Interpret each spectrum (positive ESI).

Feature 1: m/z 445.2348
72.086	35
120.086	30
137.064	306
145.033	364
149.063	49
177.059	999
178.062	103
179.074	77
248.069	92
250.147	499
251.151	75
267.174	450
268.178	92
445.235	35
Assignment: [M+H]+ of C24H32N2O6, probably JBIR-94, COc1cc(CCC(=O)NCCCCNC(=O)CCc2ccc(O)c(OC)c2)ccc1O. RT 248 s.
Candidates for C24H32N2O6 [M+H]+, with the chance of each: JBIR-94, COc1cc(CCC(=O)NCCCCNC(=O)CCc2ccc(O)c(OC)c2)ccc1O 0.74 | none of these 0.26

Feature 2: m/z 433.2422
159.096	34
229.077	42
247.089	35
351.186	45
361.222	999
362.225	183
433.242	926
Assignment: Likely formula C19H38O9 ([M+Na]+, ion C19H38NaO9+). RT 257 s.
Candidates for C19H38O9 [M+Na]+, with the chance of each: CCCCOCCOCCOCCOCCOCCOCCOCCC(=O)O 0.23 | none of these 0.77

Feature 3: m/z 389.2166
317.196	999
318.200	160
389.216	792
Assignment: Ion formula probably C17H34NaO8+. RT 251 s.
Candidates for C17H34O8 [M+Na]+, with the chance of each: CCCCOCCOCCOCCOCCOCCOCCC(=O)O 0.37 | none of these 0.63

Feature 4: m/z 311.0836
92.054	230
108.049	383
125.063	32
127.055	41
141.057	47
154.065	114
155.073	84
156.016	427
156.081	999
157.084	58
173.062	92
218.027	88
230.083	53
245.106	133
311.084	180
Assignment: [M+H]+ of C12H14N4O4S, probably Sulfadimethoxine, COc1cc(NS(=O)(=O)c2ccc(N)cc2)nc(OC)n1. Likely class: Benzene and substituted derivatives. RT 247 s.
Candidates for C12H14N4O4S [M+H]+, with the chance of each: Sulfadimethoxine, COc1cc(NS(=O)(=O)c2ccc(N)cc2)nc(OC)n1 0.79 | sulphamoprine, COc1cc(OC)nc(NS(=O)(=O)c2ccc(N)cc2)n1 0.09 | Sulfadoxine, COc1ncnc(NS(=O)(=O)c2ccc(N)cc2)c1OC 0.05 | none of these 0.07
Annotated peaks: 311.084: C12H15N4O4S+ (precursor) | 245.106: C12H13N4O2+ (H2O2S lost) | 156.081: C11H10N+ | 127.055: C10H7+ | 108.049: C3H10NOS+ | 92.054: C3H10NS+

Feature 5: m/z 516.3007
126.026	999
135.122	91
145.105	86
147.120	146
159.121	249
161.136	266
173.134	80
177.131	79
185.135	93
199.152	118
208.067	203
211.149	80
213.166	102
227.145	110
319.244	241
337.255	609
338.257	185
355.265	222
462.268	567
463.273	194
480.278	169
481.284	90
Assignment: Composition C26H46NO7S+; not identified further. RT 254 s.
Annotated peaks: 480.278: C26H42NO5S+ (2 H2O lost) | 462.268: C26H40NO4S+ (3 H2O lost) | 355.265: C24H35O2+ | 319.244: C24H31+ | 227.145: C16H19O+ | 211.149: C16H19+ | 208.067: C7H14NO4S+ | 199.152: C12H23S+ | 185.135: C11H21S+ | 177.131: C9H21OS+ | 173.134: C13H17+ | 161.136: C9H21S+ | 159.121: C9H19S+ | 147.120: C8H19S+ | 145.105: C8H17S+

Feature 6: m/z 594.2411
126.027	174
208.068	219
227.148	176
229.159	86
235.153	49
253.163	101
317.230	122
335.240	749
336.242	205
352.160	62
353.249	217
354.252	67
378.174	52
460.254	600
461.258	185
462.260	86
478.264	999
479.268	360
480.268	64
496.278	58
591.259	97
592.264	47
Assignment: Likely formula C26H43NO10S2 ([M+H]+, ion C26H44NO10S2+). Likely class: Steroids and steroid derivatives. RT 247 s.
Candidates for C26H43NO10S2 [M+H]+, with the chance of each: CC(CCC(=O)NCCS(=O)(=O)O)C1CCC2C3C(=O)CC4CC(OS(=O)(=O)O)CCC4(C)C3CC(O)C12C (in silico) 0.04 | CC(CCC(=O)NCCS(=O)(=O)O)C1CCC2C3C(OS(=O)(=O)O)CC4CC(=O)CCC4(C)C3CC(O)C12C (in silico) 0.03 | CC(CCC(=O)NCCS(=O)(=O)O)C1CCC2C3C(O)CC4CC(=O)CCC4(C)C3CC(OS(=O)(=O)O)C12C (in silico) 0.03 | none of these 0.90
Annotated peaks: 496.278: C26H42NO6S+ (H2O4S lost) | 378.174: C20H28NO4S+ | 353.249: C24H33O2+ | 235.153: C15H23S+ | 229.159: C16H21O+ | 227.148: C13H23OS+

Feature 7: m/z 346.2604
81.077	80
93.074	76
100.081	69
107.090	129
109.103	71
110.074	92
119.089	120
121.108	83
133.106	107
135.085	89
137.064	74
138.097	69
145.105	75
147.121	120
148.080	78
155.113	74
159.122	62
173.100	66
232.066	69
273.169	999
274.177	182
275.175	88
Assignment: Ranked ion formulas (unconfirmed): C18H36NO5+ (score 0.14, explains 34%). RT 263 s.

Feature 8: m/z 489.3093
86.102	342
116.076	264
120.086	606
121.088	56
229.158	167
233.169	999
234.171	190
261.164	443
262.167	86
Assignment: Composition C26H41N4O5+; not identified further. Much of the strong signal is not assigned to this ion. RT 246 s.

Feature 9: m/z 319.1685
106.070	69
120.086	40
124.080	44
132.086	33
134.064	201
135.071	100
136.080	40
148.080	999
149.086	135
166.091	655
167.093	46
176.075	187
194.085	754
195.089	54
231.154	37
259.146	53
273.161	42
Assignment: Composition C17H23N2O4+; not identified further. This scan alone may not settle the call. Much of the strong signal is not assigned to this ion. RT 243 s.

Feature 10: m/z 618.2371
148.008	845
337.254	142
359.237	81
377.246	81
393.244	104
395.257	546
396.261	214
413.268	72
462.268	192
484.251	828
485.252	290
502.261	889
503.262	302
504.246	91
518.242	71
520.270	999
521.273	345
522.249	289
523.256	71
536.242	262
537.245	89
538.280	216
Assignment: Composition C26H45NNaO10S2+; not identified further. RT 254 s.
Annotated peaks: 536.242: C24H42NO8S2+ (C2H3NaO2 lost) | 413.268: C24H38NaO4+ | 148.008: C4H6NO3S+

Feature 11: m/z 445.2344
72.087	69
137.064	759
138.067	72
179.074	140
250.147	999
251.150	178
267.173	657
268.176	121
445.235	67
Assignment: Tentatively JBIR-94, COc1cc(CCC(=O)NCCCCNC(=O)CCc2ccc(O)c(OC)c2)ccc1O (C24H32N2O6, [M+H]+). RT 237 s.
Candidates for C24H32N2O6 [M+H]+, with the chance of each: JBIR-94, COc1cc(CCC(=O)NCCCCNC(=O)CCc2ccc(O)c(OC)c2)ccc1O 0.67 | none of these 0.33
Annotated peaks: 445.235: C24H33N2O6+ (precursor) | 267.173: C14H23N2O3+ | 250.147: C14H20NO3+

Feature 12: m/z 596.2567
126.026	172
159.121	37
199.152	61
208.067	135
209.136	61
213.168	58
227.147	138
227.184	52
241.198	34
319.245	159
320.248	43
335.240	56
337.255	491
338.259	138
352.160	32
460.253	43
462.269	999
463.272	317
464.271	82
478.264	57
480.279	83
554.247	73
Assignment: Tentatively 3-Sulfocholyltaurine, CC(CCC(=O)NCCS(=O)(=O)O)C1CCC2C3C(O)CC4CC(OS(=O)(=O)O)CCC4(C)C3CC(O)C12C or a related isomer (C26H45NO10S2, [M+H]+). RT 252 s.
Candidates for C26H45NO10S2 [M+H]+, with the chance of each: 3-Sulfocholyltaurine, CC(CCC(=O)NCCS(=O)(=O)O)C1CCC2C3C(O)CC4CC(OS(=O)(=O)O)CCC4(C)C3CC(O)C12C 0.40 | CC(CCC(=O)NCCS(=O)(=O)O)C1CCC2C3C(OS(=O)(=O)O)CC4CC(O)CCC4(C)C3CC(O)C12C 0.13 | CC(CCC(=O)NCCS(=O)(=O)O)C1CCC2C3C(OS(=O)(=O)O)C(O)C4CC(O)CCC4(C)C3CCC12C 0.06 | none of these 0.41
Annotated peaks: 554.247: C24H44NO9S2+ (C2H2O lost) | 462.269: C22H40NO9+ | 227.184: C14H27S+ | 213.168: C13H25S+ | 199.152: C12H23S+

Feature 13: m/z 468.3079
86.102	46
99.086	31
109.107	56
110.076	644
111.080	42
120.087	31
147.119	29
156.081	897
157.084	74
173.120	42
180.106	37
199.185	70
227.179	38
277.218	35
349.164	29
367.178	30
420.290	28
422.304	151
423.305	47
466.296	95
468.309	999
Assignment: Ion formula probably C24H42N3O6+. RT 258 s.
Annotated peaks: 468.309: C24H42N3O6+ (precursor) | 422.304: C23H40N3O4+ (CH2O2 lost) | 227.179: C17H23+ | 156.081: C11H10N+

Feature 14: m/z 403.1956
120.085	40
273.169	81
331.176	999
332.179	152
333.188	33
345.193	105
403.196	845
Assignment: Likely formula C17H32O9 ([M+Na]+, ion C17H32NaO9+). RT 256 s.
Candidates for C17H32O9 [M+Na]+, with the chance of each: C=CCOCCOCCOCCOCCOCCOCCOCC(=O)O 0.21 | C=COCCOCCOCCOCCOCCOCCOCCC(=O)O 0.13 | C=CC(=O)OCCOCCOCCOCCOCCOCCOCCO 0.04 | none of these 0.62

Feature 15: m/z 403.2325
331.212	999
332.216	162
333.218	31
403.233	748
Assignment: Likely formula C18H36O8 ([M+Na]+, ion C18H36NaO8+). RT 264 s.
Candidates for C18H36O8 [M+Na]+, with the chance of each: CC(O)COC(C)COC(C)COC(C)COC(C)COCCC(=O)O 0.30 | CCC(C)COCCOCCOCCOCCOCCOCCC(=O)O 0.12 | CC(O)COC(C)COC(C)COC(C)COC(C)COC(C)C(=O)O (in silico) 0.03 | none of these 0.55

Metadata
Sample origin: Mus musculus
Instrument: impact
Preparation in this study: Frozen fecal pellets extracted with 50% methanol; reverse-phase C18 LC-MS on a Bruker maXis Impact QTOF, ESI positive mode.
This injection: method: LC-MS C18 positive ESI, maXis Impact; material: feces; time: day 24 post-infection; treatment: uninfected control; extract: 50% methanol; infection phase: post; latitude and longitude as deposited: 32.84 N, 117.26 W; health: healthy
Keywords: Chagas, fecal, Trypanosoma cruzi
